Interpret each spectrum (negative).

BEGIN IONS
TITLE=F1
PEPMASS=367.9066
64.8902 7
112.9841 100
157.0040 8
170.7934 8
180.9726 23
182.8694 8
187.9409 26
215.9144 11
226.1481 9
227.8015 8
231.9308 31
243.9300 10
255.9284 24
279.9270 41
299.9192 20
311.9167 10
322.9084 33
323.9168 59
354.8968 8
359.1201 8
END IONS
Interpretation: Reads as inorganic or metal-containing ion. Confidence 0.80. Elutes at 1867 s. CE 21.5.

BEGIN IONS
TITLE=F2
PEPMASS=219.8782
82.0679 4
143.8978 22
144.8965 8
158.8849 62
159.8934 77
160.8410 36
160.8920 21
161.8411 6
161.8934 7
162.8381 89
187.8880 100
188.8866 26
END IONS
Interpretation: Reads as inorganic or metal-containing ion. Confidence 0.80. Elutes at 1867 s. CE 21.5.

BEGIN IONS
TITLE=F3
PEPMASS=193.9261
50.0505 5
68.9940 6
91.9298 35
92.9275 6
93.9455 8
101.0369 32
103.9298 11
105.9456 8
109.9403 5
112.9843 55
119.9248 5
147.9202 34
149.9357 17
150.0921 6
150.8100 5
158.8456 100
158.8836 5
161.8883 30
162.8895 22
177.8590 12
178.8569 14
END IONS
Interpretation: Reads as inorganic or metal-containing ion. Confidence 0.80. The spectrum may be mixed. Elutes at 1867 s. CE 21.5.

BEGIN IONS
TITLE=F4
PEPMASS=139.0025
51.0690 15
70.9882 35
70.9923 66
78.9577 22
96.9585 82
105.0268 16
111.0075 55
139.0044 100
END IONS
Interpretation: Ion formula probably C6H3O4-. The spectrum may be mixed. Elutes at 1869 s. CE 21.5.

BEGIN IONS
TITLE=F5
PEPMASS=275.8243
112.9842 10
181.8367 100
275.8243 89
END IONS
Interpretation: Reads as inorganic or metal-containing ion. A better scan would help confirm this. Confidence 0.78. Elutes at 1870 s. CE 21.5.

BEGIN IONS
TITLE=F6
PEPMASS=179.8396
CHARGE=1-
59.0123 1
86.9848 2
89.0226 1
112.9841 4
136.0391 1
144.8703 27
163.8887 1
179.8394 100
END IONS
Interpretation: Reads as inorganic or metal-containing ion. Confidence 0.80. Elutes at 1870 s. CE 21.5.

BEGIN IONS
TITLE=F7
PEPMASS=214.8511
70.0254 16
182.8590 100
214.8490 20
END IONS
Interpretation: Reads as inorganic or metal-containing ion. A better scan would help confirm this. Confidence 0.78. The spectrum may be mixed. Elutes at 1870 s. CE 21.5.

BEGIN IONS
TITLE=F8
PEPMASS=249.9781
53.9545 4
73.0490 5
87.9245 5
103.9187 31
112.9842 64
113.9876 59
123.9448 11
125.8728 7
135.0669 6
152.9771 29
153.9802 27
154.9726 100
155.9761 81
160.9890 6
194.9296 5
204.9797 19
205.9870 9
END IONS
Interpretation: Reads as inorganic or metal-containing ion. Confidence 0.80. The spectrum may be mixed. Elutes at 1870 s. CE 21.5.

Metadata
Organism or sample type: Solanum lycopersicum
Acquired on: Thermo Q Exactive Plus Orbitrap
Treatment: hypoxia (48 h waterlogging)
Material: roots
Extract: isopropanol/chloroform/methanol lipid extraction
Method: C30 reversed phase, negative mode
Strain: Moneymaker
Study: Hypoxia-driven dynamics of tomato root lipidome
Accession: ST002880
